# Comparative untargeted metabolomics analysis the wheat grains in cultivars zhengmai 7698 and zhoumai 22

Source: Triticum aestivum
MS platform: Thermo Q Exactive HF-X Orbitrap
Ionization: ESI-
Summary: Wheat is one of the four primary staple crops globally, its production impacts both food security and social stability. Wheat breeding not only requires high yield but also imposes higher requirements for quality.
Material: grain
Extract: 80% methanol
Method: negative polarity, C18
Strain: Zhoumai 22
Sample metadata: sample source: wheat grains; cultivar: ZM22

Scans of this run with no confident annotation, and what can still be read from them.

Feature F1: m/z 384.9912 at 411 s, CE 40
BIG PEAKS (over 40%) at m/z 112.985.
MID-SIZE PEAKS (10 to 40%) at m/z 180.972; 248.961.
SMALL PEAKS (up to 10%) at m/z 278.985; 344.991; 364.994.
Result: Reads as inorganic or metal-containing ion. The spectrum may be mixed.

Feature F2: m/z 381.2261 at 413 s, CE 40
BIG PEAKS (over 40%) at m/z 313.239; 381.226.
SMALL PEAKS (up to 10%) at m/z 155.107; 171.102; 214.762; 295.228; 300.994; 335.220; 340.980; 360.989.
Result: Ion formula C19H34NaO6-; adduct and structure open. This ion alone may not settle the call.

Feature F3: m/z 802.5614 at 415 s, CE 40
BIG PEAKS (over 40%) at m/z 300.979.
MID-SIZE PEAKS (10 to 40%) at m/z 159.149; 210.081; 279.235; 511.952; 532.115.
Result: Ion formula probably C43H81NO10P-.

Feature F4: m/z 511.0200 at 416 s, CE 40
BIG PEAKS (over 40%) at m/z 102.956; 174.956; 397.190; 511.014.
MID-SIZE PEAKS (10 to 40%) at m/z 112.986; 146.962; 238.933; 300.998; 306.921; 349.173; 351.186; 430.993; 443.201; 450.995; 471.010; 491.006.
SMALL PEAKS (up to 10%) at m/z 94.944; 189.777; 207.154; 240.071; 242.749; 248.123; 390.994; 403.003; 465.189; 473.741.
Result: Reads as inorganic or metal-containing ion. A better scan would help confirm this. The spectrum may be mixed.

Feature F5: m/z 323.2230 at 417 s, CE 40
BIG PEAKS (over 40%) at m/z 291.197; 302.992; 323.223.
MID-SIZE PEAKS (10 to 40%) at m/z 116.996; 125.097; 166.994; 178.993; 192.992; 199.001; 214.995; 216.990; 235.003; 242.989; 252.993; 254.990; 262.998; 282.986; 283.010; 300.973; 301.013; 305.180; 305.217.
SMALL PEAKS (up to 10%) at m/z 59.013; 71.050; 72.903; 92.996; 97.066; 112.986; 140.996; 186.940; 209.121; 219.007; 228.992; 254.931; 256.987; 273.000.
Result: Unknown. The spectrum may be mixed.

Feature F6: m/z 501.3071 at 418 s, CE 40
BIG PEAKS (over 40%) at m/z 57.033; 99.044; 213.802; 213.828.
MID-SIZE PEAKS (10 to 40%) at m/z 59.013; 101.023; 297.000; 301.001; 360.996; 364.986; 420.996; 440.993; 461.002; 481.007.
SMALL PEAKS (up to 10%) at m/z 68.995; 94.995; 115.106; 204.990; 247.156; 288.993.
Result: Ion formula probably C26H45O9-. A better scan would help confirm this. Much of the strong signal is not assigned to this ion. The spectrum may be mixed.

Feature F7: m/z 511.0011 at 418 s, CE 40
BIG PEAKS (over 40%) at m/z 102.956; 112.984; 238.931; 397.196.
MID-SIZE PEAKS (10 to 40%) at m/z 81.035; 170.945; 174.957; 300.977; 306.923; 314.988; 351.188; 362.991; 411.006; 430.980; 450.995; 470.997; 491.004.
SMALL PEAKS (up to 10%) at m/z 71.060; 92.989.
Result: Reads as inorganic or metal-containing ion. The spectrum may be mixed.

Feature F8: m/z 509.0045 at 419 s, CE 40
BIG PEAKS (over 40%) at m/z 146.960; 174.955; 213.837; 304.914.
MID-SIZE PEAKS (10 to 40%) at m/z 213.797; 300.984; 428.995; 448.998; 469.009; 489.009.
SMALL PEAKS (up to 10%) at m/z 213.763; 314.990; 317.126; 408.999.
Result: Reads as inorganic or metal-containing ion. The spectrum may be mixed.
